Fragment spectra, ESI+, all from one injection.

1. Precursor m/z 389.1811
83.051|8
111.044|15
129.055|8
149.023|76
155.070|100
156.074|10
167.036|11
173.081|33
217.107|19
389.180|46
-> Tentatively 1,4,7,14,17-pentaoxacyclotricosane-8,13,18,23-tetrone, O=C1CCCCC(=O)OCCOC(=O)CCCCC(=O)OCCOCCO1 (C18H28O9, [M+H]+). RT = 10.7 min.
Structure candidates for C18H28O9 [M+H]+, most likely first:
  65% 1,4,7,14,17-pentaoxacyclotricosane-8,13,18,23-tetrone, O=C1CCCCC(=O)OCCOC(=O)CCCCC(=O)OCCOCCO1
  35% none of these
Fragment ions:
  m/z 389.180 C18H29O9+ precursor
  m/z 217.107 C10H17O5+
  m/z 173.081 C8H13O4+
  m/z 149.023 C8H5O3+
  m/z 129.055 C6H9O3+
  m/z 111.044 C6H7O2+
  m/z 83.051 C5H7O+

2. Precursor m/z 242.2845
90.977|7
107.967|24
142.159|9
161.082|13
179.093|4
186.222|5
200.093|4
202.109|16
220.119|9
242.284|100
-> Tentative composition C16H36N+. RT = 10.8 min

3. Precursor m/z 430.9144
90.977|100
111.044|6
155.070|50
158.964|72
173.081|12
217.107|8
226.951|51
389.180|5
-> Likely inorganic or metal-containing ion. RT = 10.8 min

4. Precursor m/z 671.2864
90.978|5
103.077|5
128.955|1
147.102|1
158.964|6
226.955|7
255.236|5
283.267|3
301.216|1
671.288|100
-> Tentative composition C30H48NaO15+. Another ion of the same compound would help confirm this. RT = 10.8 min

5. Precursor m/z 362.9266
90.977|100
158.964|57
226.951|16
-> Likely inorganic or metal-containing ion. RT = 10.8 min

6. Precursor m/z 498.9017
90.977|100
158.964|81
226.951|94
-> Likely salt cluster ion: C7H3O10F6Na6+. RT = 10.8 min

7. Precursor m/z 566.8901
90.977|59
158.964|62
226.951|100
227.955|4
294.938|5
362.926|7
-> Likely inorganic or metal-containing ion. RT = 10.8 min

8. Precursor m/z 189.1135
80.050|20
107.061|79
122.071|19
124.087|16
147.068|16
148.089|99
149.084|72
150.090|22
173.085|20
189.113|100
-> Tentative composition C10H13N4+. RT = 10.8 min.
Fragment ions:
  m/z 189.113 C10H13N4+ precursor
  m/z 149.084 C7H9N4+
  m/z 148.089 C8H10N3+
  m/z 147.068 C7H7N4+
  m/z 124.087 C6H10N3+
  m/z 122.071 C6H8N3+
  m/z 107.061 C6H7N2+
  m/z 80.050 C5H6N+

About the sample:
Organism: Homo sapiens
MS platform: Q Exactive
Preparation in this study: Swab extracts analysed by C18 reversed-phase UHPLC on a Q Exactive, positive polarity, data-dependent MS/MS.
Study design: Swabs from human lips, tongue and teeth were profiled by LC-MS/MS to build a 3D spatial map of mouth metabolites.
Method: C18 RP-UHPLC, Q Exactive, positive mode
Material: mouth swab
Data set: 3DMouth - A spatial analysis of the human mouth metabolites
Tags: Human, Swab, Mouth, Teeth
